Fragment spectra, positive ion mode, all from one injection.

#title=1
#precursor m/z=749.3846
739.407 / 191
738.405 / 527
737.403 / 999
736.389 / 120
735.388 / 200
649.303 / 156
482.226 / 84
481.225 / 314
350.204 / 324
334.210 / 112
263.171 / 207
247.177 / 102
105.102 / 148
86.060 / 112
Small ions: 105.102 C4H13N2O+, 86.060 C4H8NO+. tR 96 s.

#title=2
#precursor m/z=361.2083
361.208 / 999 = precursor
352.703 / 274
352.202 / 553
290.159 / 374 = C13H24NO6+
131.082 / 755 = C5H11N2O2+
125.096 / 322 = C8H13O+
115.087 / 333 = C5H11N2O+
114.055 / 429 = C5H8NO2+
98.060 / 561 = C5H8NO+
97.102 / 420 = C7H13+
86.060 / 777 = C4H8NO+
83.086 / 219 = C6H11+
72.081 / 395 = C4H10N+
70.065 / 695 = C4H8N+
Ion formula probably C15H29N4O6+. This spectrum alone may not be enough to confirm it. Confidence 0.59. tR 97 s.

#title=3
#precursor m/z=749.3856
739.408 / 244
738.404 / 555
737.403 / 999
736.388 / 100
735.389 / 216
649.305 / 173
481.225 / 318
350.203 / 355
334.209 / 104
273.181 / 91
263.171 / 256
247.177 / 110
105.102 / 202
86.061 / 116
Small ions: 105.102 C4H13N2O+, 86.061 C4H8NO+. tR 98 s.

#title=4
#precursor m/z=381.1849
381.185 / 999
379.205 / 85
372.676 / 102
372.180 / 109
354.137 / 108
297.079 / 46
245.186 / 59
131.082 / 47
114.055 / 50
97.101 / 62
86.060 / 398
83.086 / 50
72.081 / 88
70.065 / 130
Small ions: 114.055 C5H8NO2+, 97.101 C7H13+, 86.060 C4H8NO+, 83.086 C6H11+, 72.081 C4H10N+, 70.065 C4H8N+. Ranked ion formulas (unconfirmed): C19H29N2O4S+, score 0.28. tR 95 s.

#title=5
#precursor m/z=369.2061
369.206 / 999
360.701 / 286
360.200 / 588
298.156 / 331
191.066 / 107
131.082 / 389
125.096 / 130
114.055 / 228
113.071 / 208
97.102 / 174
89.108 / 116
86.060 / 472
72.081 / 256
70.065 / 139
Small ions: 114.055 C5H8NO2+, 113.071 C5H9N2O+, 97.102 C7H13+, 89.108 C4H13N2+, 86.060 C4H8NO+, 72.081 C4H10N+, 70.065 C4H8N+. tR 91 s.

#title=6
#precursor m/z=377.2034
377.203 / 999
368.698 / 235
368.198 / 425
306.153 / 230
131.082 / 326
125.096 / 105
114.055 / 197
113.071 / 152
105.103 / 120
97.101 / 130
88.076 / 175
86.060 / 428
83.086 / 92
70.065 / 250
Small ions: 114.055 C5H8NO2+, 113.071 C5H9N2O+, 105.103 C4H13N2O+, 97.101 C7H13+, 88.076 C4H10NO+, 86.060 C4H8NO+, 83.086 C6H11+, 70.065 C4H8N+. tR 93 s.

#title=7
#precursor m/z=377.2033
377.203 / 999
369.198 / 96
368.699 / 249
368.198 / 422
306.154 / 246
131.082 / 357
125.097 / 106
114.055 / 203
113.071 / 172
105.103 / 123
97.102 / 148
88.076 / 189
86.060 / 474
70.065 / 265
Small ions: 114.055 C5H8NO2+, 113.071 C5H9N2O+, 105.103 C4H13N2O+, 97.102 C7H13+, 88.076 C4H10NO+, 86.060 C4H8NO+, 70.065 C4H8N+. tR 91 s.

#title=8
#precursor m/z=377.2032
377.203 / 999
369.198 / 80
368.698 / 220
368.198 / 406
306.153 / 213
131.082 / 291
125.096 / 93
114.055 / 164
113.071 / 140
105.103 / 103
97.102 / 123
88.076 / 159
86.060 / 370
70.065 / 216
Small ions: 114.055 C5H8NO2+, 113.071 C5H9N2O+, 105.103 C4H13N2O+, 97.102 C7H13+, 88.076 C4H10NO+, 86.060 C4H8NO+, 70.065 C4H8N+. tR 94 s.

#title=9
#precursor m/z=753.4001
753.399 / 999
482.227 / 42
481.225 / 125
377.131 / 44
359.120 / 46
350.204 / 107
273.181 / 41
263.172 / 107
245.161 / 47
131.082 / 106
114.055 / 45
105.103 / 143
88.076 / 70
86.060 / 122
Small ions: 114.055 C5H8NO2+, 105.103 C4H13N2O+, 88.076 C4H10NO+, 86.060 C4H8NO+. tR 95 s.

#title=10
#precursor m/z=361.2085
361.208 / 999 = precursor
352.703 / 303
352.203 / 555
290.159 / 415 = C13H24NO6+
131.082 / 778 = C5H11N2O2+
125.096 / 325 = C8H13O+
115.087 / 335 = C5H11N2O+
114.055 / 405 = C5H8NO2+
98.060 / 674 = C5H8NO+
97.102 / 454 = C7H13+
86.060 / 835 = C4H8NO+
83.086 / 237 = C6H11+
72.081 / 481 = C4H10N+
70.065 / 726 = C4H8N+
Ion formula probably C15H29N4O6+. This spectrum alone may not be enough to confirm it. Confidence 0.58. tR 98 s.

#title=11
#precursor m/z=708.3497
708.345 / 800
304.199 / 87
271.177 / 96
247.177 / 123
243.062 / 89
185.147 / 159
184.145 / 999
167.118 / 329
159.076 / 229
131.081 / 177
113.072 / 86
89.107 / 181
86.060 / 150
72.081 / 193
Small ions: 131.081 C5H11N2O2+, 113.072 C5H9N2O+, 89.107 C4H13N2+, 86.060 C4H8NO+, 72.081 C4H10N+. tR 103 s.

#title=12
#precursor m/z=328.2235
328.223 / 643 = precursor
230.158 / 83
229.155 / 643 = C11H21N2O3+
213.159 / 115 = C11H21N2O2+
211.144 / 187 = C11H19N2O2+
197.129 / 308 = C10H17N2O2+
185.165 / 137 = C10H21N2O+
183.150 / 144 = C10H19N2O+
169.134 / 248 = C9H17N2O+
136.076 / 93 = C8H10NO+
116.071 / 153 = C5H10NO2+
86.097 / 235 = C5H12N+
72.081 / 192 = C4H10N+
70.065 / 999 = C4H8N+
Tentatively Diprotin B, CC(C)CC(NC(=O)C1CCCN1C(=O)C(N)C(C)C)C(=O)O or a related isomer (C16H29N3O4, [M+H]+). Likely class: Carboxylic acids and derivatives. Confidence 0.52. tR 96 s.
Chance of each structure for C16H29N3O4 [M+H]+: Diprotin B, CC(C)CC(NC(=O)C1CCCN1C(=O)C(N)C(C)C)C(=O)O: 0.30 | CCC(C)C(NC(=O)C1CCCN1C(=O)C(N)C(C)C)C(=O)O: 0.11 | something else: 0.59

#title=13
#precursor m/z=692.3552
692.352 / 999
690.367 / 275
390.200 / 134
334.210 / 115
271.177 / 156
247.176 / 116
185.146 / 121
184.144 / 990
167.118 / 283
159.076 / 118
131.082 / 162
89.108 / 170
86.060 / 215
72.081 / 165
Small ions: 89.108 C4H13N2+, 86.060 C4H8NO+, 72.081 C4H10N+. tR 91 s.

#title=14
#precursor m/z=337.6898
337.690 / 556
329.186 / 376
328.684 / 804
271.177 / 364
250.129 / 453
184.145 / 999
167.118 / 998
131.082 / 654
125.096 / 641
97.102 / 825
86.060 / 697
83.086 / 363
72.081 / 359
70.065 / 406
Small ions: 97.102 C7H13+, 86.060 C4H8NO+, 83.086 C6H11+, 72.081 C4H10N+, 70.065 C4H8N+. tR 92 s.

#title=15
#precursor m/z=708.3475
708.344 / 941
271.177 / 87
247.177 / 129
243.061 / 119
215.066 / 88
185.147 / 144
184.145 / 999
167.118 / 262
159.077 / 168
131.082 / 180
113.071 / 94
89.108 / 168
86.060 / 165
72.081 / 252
Small ions: 113.071 C5H9N2O+, 89.108 C4H13N2+, 86.060 C4H8NO+, 72.081 C4H10N+. tR 101 s.

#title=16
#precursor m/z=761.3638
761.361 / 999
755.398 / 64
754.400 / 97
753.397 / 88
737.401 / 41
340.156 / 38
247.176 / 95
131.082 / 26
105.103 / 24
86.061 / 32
Ion formula probably C29H54N8NaO14+. Another ion of the same compound would help confirm this. tR 98 s.

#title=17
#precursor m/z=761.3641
761.361 / 999 = precursor
759.387 / 50
755.398 / 71
754.398 / 86
753.397 / 82
738.404 / 32
737.402 / 34
707.330 / 34
515.314 / 32
489.189 / 38
471.177 / 32
441.193 / 47
247.176 / 71
86.060 / 33 = C4H8NO+
Ion formula probably C29H54N8NaO14+. Another ion of the same compound would help confirm this. Confidence 0.59. tR 99 s.

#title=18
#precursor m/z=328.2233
328.223 / 611 = precursor
231.172 / 68 = C11H23N2O3+
230.159 / 70
229.155 / 619 = C11H21N2O3+
213.161 / 105 = C11H21N2O2+
211.145 / 212 = C11H19N2O2+
197.129 / 356 = C10H17N2O2+
185.165 / 155 = C10H21N2O+
183.149 / 178 = C10H19N2O+
169.134 / 330 = C9H17N2O+
116.071 / 205 = C5H10NO2+
86.097 / 241 = C5H12N+
72.081 / 173 = C4H10N+
70.065 / 999 = C4H8N+
Tentatively Diprotin B, CC(C)CC(NC(=O)C1CCCN1C(=O)C(N)C(C)C)C(=O)O or a related isomer (C16H29N3O4, [M+H]+). Confidence 0.52. tR 95 s.
Chance of each structure for C16H29N3O4 [M+H]+: Diprotin B, CC(C)CC(NC(=O)C1CCCN1C(=O)C(N)C(C)C)C(=O)O: 0.30 | CCC(C)C(NC(=O)C1CCCN1C(=O)C(N)C(C)C)C(=O)O: 0.11 | something else: 0.59

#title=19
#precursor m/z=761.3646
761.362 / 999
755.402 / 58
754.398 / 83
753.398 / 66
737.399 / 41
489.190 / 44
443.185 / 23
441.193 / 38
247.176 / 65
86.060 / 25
Ion formula probably C29H54N8NaO14+. Another ion of the same compound would help confirm this. tR 96 s.

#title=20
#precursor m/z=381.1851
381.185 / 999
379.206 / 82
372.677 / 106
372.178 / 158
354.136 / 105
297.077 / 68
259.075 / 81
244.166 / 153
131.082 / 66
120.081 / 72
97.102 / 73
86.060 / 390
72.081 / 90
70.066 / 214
Small ions: 120.081 C8H10N+, 97.102 C7H13+, 86.060 C4H8NO+, 72.081 C4H10N+, 70.066 C4H8N+. tR 92 s.

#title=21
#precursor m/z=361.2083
361.208 / 999 = precursor
352.702 / 278
352.203 / 459
290.158 / 372
131.082 / 713 = C5H11N2O2+
125.096 / 322 = C8H13O+
115.087 / 367 = C5H11N2O+
114.055 / 410 = C5H8NO2+
98.060 / 662 = C5H8NO+
97.102 / 404 = C7H13+
89.108 / 226 = C4H13N2+
86.060 / 767 = C4H8NO+
72.081 / 483 = C4H10N+
70.065 / 646 = C4H8N+
Ion formula probably C15H29N4O6+. This spectrum alone may not be enough to confirm it. Confidence 0.58. tR 100 s.

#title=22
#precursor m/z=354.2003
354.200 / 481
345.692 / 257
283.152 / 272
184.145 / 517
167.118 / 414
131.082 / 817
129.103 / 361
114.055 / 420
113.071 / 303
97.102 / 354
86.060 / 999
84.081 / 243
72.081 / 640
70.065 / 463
Small ions: 114.055 C5H8NO2+, 113.071 C5H9N2O+, 97.102 C7H13+, 86.060 C4H8NO+, 84.081 C5H10N+, 72.081 C4H10N+, 70.065 C4H8N+. tR 92 s.

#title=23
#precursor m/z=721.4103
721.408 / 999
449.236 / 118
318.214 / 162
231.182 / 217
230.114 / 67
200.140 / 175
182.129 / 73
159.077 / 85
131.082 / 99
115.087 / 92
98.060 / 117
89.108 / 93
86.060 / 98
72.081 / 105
Small ions: 115.087 C5H11N2O+, 89.108 C4H13N2+, 86.060 C4H8NO+, 72.081 C4H10N+. tR 102 s.

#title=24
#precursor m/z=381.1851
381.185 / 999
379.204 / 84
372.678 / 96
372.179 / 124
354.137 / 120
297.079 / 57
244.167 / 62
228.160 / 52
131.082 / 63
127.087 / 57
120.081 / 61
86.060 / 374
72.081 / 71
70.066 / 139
Small ions: 120.081 C8H10N+, 86.060 C4H8NO+, 72.081 C4H10N+, 70.066 C4H8N+. tR 93 s.

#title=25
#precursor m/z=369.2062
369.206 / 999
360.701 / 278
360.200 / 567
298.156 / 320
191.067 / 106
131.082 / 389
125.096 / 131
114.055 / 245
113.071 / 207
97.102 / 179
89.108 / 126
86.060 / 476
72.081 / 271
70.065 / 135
Small ions: 114.055 C5H8NO2+, 113.071 C5H9N2O+, 97.102 C7H13+, 89.108 C4H13N2+, 86.060 C4H8NO+, 72.081 C4H10N+, 70.065 C4H8N+. tR 93 s.

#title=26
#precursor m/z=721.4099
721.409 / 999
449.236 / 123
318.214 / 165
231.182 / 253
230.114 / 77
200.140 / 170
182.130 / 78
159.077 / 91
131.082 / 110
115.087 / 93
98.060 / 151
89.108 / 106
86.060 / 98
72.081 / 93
Small ions: 115.087 C5H11N2O+, 89.108 C4H13N2+, 86.060 C4H8NO+, 72.081 C4H10N+. tR 101 s.

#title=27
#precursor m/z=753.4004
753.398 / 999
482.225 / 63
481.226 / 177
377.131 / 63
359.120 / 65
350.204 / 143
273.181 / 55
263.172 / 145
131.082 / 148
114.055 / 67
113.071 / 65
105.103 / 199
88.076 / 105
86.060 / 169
Small ions: 114.055 C5H8NO2+, 113.071 C5H9N2O+, 105.103 C4H13N2O+, 88.076 C4H10NO+, 86.060 C4H8NO+. Ranked ion formulas (unconfirmed): C34H61N2O16+, score 0.08. tR 97 s.

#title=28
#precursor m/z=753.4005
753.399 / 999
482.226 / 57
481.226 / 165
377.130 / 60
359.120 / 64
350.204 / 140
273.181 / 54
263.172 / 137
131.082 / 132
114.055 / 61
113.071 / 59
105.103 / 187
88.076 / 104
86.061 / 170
Small ions: 114.055 C5H8NO2+, 113.071 C5H9N2O+, 105.103 C4H13N2O+, 88.076 C4H10NO+, 86.061 C4H8NO+. Ranked ion formulas (unconfirmed): C34H61N2O16+, score 0.08. tR 96 s.

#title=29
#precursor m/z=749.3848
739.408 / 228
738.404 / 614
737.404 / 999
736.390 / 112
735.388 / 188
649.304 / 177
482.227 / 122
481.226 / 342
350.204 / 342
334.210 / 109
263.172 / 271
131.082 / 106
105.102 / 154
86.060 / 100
Small ions: 105.102 C4H13N2O+, 86.060 C4H8NO+. tR 99 s.

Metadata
Organism or sample type: Burkholderia cenocepacia
Acquired on: impact II
Genotype: hmgA mutant (pyomelanin-producing)
Medium: M9 minimal medium
Method: positive mode, impact II
Extract: C18 SPE
Strain: K56-2
Dataset: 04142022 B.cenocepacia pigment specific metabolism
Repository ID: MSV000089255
